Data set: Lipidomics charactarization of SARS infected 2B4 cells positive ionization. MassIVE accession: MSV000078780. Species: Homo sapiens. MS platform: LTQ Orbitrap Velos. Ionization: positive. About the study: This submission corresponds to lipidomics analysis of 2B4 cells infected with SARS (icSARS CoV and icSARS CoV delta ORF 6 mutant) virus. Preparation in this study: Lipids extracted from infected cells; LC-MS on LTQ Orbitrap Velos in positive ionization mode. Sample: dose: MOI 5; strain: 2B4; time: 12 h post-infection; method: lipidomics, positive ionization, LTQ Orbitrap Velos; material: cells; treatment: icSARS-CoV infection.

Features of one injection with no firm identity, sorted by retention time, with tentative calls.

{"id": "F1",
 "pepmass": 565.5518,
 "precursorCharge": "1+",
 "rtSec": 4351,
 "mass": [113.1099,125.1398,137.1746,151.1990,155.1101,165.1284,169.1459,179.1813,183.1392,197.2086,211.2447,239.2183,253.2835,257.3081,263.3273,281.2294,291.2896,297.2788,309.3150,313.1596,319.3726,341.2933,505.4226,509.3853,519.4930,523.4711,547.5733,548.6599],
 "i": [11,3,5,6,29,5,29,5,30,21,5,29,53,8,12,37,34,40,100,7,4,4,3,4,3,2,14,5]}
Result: Tentative composition C37H73O3+. Much of the strong signal is not assigned to this ion.

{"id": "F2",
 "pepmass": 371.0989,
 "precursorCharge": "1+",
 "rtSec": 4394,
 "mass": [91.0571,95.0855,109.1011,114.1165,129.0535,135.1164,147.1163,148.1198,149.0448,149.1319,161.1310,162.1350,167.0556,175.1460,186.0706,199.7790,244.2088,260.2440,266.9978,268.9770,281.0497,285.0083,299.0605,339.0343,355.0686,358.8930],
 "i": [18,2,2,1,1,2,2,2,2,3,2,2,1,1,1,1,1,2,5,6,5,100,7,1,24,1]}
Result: Likely siloxane background ion. Confidence 0.95.

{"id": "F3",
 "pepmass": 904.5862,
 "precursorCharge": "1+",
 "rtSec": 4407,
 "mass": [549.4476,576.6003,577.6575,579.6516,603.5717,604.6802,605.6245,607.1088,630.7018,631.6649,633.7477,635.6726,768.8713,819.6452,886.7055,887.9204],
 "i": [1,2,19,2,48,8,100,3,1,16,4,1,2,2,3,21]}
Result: Tentative composition C47H87NO13P+.

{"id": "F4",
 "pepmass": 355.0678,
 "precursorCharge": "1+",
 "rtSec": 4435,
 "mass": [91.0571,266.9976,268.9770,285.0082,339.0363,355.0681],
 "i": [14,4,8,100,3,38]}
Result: Likely siloxane background ion. Confidence 0.95.

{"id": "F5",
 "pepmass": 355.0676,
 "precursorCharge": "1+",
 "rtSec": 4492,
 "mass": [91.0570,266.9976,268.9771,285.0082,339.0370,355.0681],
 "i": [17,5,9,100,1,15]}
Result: Likely siloxane background ion. Confidence 0.95.

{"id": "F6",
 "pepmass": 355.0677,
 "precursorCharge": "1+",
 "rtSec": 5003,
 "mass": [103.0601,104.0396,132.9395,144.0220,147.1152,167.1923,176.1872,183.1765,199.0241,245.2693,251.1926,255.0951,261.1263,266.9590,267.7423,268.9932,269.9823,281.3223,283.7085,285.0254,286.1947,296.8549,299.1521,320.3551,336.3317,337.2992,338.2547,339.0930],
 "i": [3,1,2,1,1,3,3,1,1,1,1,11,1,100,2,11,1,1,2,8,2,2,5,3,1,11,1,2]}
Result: Likely siloxane background ion. This scan alone may not settle the call. Confidence 0.93.

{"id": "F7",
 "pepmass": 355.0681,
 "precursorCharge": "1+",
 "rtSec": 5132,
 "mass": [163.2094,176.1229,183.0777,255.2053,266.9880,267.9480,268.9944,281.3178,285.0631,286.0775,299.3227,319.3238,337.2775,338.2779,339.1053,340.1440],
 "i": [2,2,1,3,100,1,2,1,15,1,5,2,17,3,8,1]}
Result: Likely siloxane background ion. This scan alone may not settle the call. Confidence 0.93.

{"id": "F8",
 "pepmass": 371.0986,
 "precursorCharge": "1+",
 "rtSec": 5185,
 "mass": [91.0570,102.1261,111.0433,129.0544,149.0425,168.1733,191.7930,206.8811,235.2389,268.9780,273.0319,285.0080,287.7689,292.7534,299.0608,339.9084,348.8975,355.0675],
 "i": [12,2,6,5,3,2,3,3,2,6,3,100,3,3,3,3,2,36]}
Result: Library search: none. No confident formula. By mass alone: 129.0544 C6H9O3+, 111.0433 C6H7O2+.
